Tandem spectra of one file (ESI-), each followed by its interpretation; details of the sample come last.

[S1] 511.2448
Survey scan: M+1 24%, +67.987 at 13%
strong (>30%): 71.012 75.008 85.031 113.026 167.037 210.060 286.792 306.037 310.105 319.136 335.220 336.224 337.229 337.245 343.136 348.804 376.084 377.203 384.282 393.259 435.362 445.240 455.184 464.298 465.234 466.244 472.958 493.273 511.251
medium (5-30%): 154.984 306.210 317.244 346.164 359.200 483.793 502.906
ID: Neutral losses: C4H8 to 455.184. RT 6.5 min. Collision energy 15.

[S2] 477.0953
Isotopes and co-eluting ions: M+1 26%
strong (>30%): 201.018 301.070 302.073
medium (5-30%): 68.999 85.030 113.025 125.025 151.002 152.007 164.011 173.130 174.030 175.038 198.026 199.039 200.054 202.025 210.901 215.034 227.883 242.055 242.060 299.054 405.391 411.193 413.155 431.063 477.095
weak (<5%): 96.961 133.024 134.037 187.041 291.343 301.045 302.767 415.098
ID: Unassigned. RT 5.3 min. Collision energy 15.

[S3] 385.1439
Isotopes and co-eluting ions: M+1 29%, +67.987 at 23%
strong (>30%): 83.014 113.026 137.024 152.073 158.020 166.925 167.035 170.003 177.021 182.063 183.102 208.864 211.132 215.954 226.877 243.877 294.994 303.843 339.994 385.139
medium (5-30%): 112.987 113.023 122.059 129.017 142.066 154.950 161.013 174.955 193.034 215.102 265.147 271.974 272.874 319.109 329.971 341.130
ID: Neutral losses: C8H13NO5 to 182.063. RT 5.0 min. Collision energy 15.

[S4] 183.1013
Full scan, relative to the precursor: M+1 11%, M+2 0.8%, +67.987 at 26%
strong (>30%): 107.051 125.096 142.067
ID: Tentative composition C10H15O3-. A better scan would help confirm this. RT 6.1 min. Collision energy 15.

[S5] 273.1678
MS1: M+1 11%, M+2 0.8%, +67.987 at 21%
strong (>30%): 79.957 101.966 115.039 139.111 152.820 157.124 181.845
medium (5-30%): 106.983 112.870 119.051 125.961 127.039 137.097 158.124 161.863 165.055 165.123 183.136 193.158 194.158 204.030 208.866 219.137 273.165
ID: Neutral losses: 3 H2O to 219.137. RT 5.2 min. Collision energy 15.

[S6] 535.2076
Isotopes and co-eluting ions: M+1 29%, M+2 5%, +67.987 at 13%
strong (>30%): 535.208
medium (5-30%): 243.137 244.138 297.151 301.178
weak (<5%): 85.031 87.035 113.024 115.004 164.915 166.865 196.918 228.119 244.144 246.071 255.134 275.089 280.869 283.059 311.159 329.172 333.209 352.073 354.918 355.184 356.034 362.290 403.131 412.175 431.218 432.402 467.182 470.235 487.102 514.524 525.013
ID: Unassigned. RT 5.8 min. Collision energy 15.

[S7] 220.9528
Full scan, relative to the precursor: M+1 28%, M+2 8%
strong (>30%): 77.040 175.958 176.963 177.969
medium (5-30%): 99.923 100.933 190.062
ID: Neutral losses: CO2 to 176.963. RT 4.2 min. Collision energy 15.

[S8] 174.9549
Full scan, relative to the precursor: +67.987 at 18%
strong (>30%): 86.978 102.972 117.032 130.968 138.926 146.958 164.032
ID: Reads as inorganic or metal-containing ion. RT 4.2 min. Collision energy 15.

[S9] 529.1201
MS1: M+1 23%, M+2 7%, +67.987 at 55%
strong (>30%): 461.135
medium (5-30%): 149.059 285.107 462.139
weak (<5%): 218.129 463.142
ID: Unassigned. RT 5.6 min. Collision energy 15.

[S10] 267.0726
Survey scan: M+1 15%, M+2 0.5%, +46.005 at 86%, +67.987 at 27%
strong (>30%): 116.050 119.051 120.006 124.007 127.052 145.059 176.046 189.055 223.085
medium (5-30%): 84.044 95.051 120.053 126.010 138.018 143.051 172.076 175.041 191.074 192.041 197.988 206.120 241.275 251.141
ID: Tentative composition C13H12N2NaO3-. Another ion of the same compound would help confirm this. RT 3.9 min. Collision energy 15.
Assigned peaks: 95.051 C6H7O- (loss of C7H5N2NaO2); 116.050 C8H6N- (loss of C5H6NNaO3); 119.051 C8H7O- (loss of C5H5N2NaO2); 120.006 C4H3NNaO2- (loss of C9H9NO); 138.018 C4H5NNaO3- (loss of C9H7N); 143.051 C10H7O- (loss of C3H5N2NaO2); 175.041 C10H7O3- (loss of C3H5N2Na); 223.085 C12H12N2NaO- (loss of CO2)

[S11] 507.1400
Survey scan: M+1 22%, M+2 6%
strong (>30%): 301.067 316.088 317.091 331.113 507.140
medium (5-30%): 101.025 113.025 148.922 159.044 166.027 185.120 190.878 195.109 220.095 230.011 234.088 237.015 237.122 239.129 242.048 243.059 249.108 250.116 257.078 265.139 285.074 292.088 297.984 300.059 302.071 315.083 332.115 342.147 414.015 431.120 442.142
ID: Not annotated. RT 4.3 min. Collision energy 15.

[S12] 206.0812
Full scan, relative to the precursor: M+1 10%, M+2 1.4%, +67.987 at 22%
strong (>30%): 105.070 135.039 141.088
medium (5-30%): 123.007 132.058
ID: Tentative composition C11H12NO3-. RT 5.4 min. Collision energy 15.
Assigned peaks: 105.070 C8H9- (loss of C3H3NO3)
Chance of each structure for C11H13NO3 [M-H]-: 2-[(3,4-dimethylbenzoyl)amino]acetic acid, Cc1ccc(C(=O)NCC(=O)O)cc1C 0.12; 2-[(4-ethylbenzoyl)amino]acetic acid, CCc1ccc(C(=O)NCC(=O)O)cc1 0.06; other 0.82

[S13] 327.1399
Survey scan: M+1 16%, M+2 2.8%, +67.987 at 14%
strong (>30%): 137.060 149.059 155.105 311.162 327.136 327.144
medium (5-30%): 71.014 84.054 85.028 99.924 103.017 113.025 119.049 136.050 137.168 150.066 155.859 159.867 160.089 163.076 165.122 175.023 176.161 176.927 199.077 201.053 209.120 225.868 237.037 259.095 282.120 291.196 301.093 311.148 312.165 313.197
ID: Neutral losses: CH3NO to 282.120. RT 6.4 min. Collision energy 15.

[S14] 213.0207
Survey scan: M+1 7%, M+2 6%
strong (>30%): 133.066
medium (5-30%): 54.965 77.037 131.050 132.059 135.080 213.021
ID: Tentative composition C9H9O4S-. A better scan would help confirm this. RT 5.9 min. Collision energy 15.
Assigned peaks: 131.050 C9H7O- (loss of H2O3S); 133.066 C9H9O- (loss of SO3); 213.021 C9H9O4S- precursor

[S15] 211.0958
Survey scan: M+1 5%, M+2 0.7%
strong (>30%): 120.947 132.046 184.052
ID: Tentative composition C11H15O4-. A better scan would help confirm this. Much of the strong signal is not assigned to this ion. RT 5.4 min. Collision energy 15.

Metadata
Instrument: Waters SYNAPT G2-S
